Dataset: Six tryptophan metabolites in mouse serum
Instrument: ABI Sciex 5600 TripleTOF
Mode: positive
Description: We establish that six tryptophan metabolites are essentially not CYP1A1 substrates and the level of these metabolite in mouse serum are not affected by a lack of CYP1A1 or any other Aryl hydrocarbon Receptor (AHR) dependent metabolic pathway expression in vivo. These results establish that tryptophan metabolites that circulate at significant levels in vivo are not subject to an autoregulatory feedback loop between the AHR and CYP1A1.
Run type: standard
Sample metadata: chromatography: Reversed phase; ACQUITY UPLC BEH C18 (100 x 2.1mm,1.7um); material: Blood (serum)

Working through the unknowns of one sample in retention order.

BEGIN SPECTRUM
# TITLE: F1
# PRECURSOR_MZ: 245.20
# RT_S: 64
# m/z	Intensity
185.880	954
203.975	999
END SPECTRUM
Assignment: Reads as inorganic or metal-containing ion. This scan alone may not settle the call. Estimated probability 0.78.

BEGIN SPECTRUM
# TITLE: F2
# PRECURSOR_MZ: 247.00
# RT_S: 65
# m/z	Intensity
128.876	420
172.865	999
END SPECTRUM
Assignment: Reads as inorganic or metal-containing ion. This scan alone may not settle the call. Estimated probability 0.78.

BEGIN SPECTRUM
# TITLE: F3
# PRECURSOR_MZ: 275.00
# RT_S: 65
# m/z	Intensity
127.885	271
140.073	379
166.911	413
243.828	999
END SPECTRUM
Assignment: Reads as inorganic or metal-containing ion. This scan alone may not settle the call. Estimated probability 0.78.
